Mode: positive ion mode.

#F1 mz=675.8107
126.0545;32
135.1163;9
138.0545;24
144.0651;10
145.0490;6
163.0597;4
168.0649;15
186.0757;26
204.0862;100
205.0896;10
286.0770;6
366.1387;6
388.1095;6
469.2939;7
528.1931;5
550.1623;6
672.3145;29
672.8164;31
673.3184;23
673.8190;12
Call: By mass alone: 144.0651 C6H10NO3+, 135.1163 C10H15+. Retention time: 397 s.

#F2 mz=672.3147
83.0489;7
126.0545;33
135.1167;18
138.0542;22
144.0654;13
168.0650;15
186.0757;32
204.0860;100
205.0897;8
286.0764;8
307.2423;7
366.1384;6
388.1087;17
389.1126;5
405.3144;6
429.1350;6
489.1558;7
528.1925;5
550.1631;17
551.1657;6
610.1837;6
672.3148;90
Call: By mass alone: 144.0654 C6H10NO3+, 135.1167 C10H15+. Retention time: 392 s.

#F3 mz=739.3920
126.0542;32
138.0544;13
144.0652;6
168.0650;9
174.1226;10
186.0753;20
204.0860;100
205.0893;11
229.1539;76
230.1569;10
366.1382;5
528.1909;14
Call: By mass alone: 174.1226 C7H16N3O2+, 144.0652 C6H10NO3+. Retention time: 388 s.

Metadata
Organism or sample type: Melophlus (sponge)
Study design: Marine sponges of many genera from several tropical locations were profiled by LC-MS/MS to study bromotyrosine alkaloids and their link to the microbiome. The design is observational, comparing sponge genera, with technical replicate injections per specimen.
This injection: setting: Guam; method: C18 reversed phase, positive ESI, Bruker ImpactII Qq-TOF; extract: dichloromethane-methanol (1:1); material: frozen sponge tissue
Title: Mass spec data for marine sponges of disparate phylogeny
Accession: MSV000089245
